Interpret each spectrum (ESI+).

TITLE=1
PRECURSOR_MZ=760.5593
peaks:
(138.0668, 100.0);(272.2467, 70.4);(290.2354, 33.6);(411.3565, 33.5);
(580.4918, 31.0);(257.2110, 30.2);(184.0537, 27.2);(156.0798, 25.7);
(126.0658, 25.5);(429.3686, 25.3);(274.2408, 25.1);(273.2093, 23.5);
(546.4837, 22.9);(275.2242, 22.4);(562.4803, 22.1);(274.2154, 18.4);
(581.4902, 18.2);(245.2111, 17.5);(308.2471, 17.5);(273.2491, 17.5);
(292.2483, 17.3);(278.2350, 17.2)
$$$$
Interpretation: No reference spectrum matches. Formula: undetermined. Small ions: 126.0658 C5H8N3O+. RT = 6.4 min

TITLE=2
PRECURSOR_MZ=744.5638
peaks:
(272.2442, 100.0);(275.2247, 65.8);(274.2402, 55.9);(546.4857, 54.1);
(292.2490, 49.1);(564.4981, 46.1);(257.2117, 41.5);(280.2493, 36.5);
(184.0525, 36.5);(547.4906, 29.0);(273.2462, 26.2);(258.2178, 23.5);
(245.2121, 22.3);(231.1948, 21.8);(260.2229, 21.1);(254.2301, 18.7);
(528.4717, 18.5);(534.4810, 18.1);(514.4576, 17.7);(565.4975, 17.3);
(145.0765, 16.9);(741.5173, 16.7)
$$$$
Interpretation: Best ion formula, uncertain: C41H78NO10+. RT = 6.4 min

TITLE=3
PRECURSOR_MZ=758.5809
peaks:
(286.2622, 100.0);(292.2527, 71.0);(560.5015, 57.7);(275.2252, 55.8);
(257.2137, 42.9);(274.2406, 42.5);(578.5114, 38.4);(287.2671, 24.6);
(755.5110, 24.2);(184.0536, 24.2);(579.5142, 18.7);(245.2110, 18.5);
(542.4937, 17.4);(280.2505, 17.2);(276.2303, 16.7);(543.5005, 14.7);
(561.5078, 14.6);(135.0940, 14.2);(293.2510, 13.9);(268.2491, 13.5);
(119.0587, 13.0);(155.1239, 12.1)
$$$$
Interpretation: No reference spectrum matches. Formula: undetermined. RT = 6.6 min

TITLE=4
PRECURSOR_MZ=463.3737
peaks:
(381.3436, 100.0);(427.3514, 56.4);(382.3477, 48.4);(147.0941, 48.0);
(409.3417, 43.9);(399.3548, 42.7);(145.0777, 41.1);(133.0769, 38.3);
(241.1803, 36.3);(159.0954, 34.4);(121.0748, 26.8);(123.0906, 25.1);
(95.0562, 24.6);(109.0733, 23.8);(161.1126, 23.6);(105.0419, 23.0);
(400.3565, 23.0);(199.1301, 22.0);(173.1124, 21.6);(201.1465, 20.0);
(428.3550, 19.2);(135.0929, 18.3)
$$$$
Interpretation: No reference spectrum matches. Formula: undetermined. Losses from the precursor: 2 H2O to 427.3514, 3 H2O to 409.3417. RT = 6.6 min

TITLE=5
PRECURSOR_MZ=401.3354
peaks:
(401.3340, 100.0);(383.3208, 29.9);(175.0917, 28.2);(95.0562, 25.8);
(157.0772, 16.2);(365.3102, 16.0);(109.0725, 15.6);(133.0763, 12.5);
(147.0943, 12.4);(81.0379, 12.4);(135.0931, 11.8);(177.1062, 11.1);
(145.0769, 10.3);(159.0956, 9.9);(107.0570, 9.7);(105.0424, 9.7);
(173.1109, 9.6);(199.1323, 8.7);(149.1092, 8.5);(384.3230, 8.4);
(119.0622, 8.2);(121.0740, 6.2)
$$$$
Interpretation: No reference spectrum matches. Formula: undetermined. Small ions: 133.0763 C8H9N2+. RT = 6.6 min

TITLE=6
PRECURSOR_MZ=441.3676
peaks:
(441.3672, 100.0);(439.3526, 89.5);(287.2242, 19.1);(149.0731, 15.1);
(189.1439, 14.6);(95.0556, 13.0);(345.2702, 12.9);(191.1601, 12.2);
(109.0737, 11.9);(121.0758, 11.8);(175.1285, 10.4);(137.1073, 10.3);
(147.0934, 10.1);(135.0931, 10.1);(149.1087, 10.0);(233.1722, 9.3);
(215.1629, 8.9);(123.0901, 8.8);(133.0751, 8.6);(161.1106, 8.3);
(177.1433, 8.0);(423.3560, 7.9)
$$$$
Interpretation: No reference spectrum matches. Formula: undetermined. Small ions: 137.1073 C8H13N2+, 121.0758 C7H9N2+. RT = 6.7 min

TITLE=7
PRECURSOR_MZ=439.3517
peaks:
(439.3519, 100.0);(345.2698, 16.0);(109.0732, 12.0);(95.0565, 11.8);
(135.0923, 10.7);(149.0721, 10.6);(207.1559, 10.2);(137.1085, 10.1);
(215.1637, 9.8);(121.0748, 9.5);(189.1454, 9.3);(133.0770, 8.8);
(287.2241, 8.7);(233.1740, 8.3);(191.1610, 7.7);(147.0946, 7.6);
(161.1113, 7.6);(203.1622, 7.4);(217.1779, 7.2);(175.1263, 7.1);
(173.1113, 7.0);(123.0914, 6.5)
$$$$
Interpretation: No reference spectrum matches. Formula: undetermined. Small ions: 123.0914 C7H11N2+. RT = 6.7 min

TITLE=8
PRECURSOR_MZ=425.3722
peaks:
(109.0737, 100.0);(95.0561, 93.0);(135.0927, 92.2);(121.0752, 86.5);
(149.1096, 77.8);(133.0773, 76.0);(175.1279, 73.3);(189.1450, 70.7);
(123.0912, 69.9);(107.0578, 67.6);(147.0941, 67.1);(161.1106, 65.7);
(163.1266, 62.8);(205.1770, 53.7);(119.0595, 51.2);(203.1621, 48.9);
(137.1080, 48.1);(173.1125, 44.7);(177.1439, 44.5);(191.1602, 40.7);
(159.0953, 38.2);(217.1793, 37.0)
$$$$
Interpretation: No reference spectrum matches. Formula: undetermined. Small ions: 123.0912 C7H11N2+. RT = 6.7 min

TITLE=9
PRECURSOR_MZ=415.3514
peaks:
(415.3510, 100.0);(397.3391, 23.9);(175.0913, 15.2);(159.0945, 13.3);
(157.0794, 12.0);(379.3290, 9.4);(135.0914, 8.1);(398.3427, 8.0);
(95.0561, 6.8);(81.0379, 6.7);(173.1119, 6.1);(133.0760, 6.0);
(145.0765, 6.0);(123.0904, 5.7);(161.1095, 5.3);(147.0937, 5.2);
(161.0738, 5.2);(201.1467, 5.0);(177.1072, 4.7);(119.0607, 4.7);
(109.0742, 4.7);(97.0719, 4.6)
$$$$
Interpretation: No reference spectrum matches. Formula: undetermined. Losses from the precursor: H2O to 397.3391, 2 H2O to 379.3290. Small ions: 145.0765 C9H9N2+, 135.0914 C8H11N2+, 133.0760 C8H9N2+, 119.0607 C7H7N2+. RT = 6.8 min

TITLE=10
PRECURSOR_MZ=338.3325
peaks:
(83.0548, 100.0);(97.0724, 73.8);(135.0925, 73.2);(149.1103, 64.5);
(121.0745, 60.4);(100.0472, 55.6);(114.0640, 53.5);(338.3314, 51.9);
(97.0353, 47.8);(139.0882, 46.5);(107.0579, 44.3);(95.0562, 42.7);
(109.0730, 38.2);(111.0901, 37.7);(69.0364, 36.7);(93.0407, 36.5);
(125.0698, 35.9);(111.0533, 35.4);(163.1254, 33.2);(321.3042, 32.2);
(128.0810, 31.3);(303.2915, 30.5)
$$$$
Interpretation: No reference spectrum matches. Formula: undetermined. Losses from the precursor: NH3 to 321.3042. RT = 6.8 min

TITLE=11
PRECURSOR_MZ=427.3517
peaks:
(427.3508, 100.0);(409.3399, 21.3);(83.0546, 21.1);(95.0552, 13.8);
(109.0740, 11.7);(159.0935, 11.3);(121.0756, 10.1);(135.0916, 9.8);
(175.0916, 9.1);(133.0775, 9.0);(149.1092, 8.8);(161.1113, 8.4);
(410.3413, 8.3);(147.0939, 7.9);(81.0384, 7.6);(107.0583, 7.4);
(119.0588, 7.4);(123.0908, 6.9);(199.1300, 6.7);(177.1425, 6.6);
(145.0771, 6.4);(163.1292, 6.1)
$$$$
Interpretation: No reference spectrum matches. Formula: undetermined. Losses from the precursor: H2O to 409.3399. Small ions: 135.0916 C8H11N2+, 121.0756 C7H9N2+. RT = 6.8 min

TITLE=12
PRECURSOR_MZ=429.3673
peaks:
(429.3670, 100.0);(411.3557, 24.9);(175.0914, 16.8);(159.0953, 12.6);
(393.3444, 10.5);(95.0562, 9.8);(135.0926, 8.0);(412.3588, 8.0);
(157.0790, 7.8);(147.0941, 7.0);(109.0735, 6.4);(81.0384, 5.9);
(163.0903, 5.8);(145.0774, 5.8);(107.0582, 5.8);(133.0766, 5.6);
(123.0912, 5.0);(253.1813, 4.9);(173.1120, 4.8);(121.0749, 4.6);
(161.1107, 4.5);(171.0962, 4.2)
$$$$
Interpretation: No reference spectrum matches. Formula: undetermined. Losses from the precursor: H2O to 411.3557, 2 H2O to 393.3444. Small ions: 123.0912 C7H11N2+. RT = 7.0 min

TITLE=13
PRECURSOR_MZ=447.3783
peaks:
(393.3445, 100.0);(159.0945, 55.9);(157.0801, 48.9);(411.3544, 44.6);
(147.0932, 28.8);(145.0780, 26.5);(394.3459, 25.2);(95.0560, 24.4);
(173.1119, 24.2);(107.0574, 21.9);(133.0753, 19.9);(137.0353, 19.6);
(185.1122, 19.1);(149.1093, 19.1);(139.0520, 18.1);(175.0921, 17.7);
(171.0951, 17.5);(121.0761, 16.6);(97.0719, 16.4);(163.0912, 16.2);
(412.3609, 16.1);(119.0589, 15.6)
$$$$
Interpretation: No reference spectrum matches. Formula: undetermined. Losses from the precursor: 3 H2O to 393.3445. Small ions: 121.0761 C7H9N2+. RT = 7.1 min

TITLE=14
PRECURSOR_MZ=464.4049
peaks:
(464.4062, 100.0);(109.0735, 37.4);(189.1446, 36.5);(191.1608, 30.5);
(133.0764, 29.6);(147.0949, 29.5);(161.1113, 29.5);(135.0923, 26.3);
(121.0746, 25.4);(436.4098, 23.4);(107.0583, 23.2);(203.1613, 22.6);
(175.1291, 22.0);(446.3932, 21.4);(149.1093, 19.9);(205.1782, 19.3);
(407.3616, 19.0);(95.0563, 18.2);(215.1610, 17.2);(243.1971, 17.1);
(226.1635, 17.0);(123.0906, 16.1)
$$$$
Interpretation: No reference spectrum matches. Formula: undetermined. Losses from the precursor: H2O to 446.3932, CO to 436.4098. Small ions: 133.0764 C8H9N2+. RT = 7.2 min

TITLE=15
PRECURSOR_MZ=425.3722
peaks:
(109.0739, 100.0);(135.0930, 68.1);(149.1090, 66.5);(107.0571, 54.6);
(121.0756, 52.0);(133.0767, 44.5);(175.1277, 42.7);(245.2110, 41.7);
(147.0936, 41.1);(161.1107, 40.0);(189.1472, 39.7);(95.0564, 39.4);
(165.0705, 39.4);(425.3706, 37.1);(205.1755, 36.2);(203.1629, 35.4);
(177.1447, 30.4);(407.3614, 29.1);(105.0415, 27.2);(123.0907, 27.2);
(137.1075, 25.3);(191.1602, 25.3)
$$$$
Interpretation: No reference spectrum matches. Formula: undetermined. Losses from the precursor: H2O to 407.3614. Small ions: 137.1075 C8H13N2+, 121.0756 C7H9N2+. RT = 7.3 min

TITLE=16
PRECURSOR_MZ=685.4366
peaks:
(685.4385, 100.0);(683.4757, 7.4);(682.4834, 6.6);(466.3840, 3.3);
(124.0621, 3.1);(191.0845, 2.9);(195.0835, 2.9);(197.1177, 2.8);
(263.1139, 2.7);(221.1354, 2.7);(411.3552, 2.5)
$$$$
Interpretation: The ion is C42H63NaO4P+. This ion alone may not settle the call. RT = 7.3 min

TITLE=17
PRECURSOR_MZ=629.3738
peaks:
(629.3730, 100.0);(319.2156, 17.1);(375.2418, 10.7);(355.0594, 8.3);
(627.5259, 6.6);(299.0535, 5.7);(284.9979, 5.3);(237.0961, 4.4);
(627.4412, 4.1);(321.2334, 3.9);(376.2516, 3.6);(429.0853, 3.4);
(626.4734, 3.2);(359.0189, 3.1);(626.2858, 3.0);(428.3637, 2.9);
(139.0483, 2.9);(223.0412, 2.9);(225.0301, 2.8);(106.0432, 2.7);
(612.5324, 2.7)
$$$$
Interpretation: Best ion formula, uncertain: C38H55NaO4P+. This ion alone may not settle the call. RT = 7.8 min

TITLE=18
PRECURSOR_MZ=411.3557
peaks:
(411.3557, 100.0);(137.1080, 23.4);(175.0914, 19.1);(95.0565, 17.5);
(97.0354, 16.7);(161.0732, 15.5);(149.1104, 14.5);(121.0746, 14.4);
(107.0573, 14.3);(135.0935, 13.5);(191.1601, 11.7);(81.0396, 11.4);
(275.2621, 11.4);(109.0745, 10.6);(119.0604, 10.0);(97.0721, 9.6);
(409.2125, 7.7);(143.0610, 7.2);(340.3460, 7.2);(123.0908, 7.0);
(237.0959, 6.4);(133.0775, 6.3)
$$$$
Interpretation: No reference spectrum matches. Formula: undetermined. Small ions: 119.0604 C7H7N2+. RT = 7.9 min

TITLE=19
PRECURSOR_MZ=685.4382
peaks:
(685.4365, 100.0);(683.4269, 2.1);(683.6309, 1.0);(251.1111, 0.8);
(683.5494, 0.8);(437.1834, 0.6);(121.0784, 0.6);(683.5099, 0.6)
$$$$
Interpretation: The ion is C42H63NaO4P+. This ion alone may not settle the call. RT = 8.3 min

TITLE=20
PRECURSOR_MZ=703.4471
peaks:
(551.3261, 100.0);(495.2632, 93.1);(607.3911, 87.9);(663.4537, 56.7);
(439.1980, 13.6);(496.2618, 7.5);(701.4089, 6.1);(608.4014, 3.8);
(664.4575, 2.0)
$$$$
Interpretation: Best ion formula, uncertain: C42H65NaO5P+. Estimated probability 0.87. RT = 8.5 min.
Annotated peaks: 495.2632 C28H41NaO4P+; 551.3261 C32H49NaO4P+ loss of C10H16O; 607.3911 C38H56O4P+ loss of C4H9NaO; 663.4537 C42H64O4P+ loss of HNaO

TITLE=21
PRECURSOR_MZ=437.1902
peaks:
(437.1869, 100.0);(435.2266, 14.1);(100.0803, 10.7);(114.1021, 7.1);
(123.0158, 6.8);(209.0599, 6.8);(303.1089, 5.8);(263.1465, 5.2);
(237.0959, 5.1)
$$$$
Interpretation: Best ion formula, uncertain: C25H29N2O3S+. This scan alone may not settle the call. RT = 8.8 min

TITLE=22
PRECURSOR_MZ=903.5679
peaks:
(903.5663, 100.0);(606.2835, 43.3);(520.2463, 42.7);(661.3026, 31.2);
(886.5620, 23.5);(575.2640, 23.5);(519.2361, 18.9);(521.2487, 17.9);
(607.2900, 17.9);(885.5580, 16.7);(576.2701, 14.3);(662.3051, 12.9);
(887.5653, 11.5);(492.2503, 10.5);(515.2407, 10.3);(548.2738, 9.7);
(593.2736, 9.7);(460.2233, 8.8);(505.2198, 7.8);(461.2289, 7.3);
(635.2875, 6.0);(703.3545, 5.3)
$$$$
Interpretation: Likely formula C55H74N4O7 ([M+H]+, ion C55H75N4O7+). This scan alone may not settle the call. Estimated probability 0.80. RT = 8.9 min.
Annotated peaks: 460.2233 C27H30N3O4+; 461.2289 C24H33N2O7+; 492.2503 C28H34N3O5+; 505.2198 C28H31N3O6+•; 515.2407 C30H33N3O5+•; 519.2361 C29H33N3O6+•; 548.2738 C31H38N3O6+; 575.2640 C35H35N4O4+; 576.2701 C32H38N3O7+; 607.2900 C36H39N4O5+; 635.2875 C37H39N4O6+; 661.3026 C39H41N4O6+; 886.5620 C55H74N4O6+•

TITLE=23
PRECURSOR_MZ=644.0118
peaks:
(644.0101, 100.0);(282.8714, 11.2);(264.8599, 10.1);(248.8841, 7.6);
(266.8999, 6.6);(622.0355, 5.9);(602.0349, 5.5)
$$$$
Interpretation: Reads as inorganic or metal-containing ion. Estimated probability 0.80. RT = 9.5 min

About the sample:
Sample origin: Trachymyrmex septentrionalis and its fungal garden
MS platform: impact HD
Sample metadata: latitude and longitude as deposited: 39.75 N, 74.58 W; material: fungus garden; extract: dichloromethane:methanol 2:1; chamber: top
Title: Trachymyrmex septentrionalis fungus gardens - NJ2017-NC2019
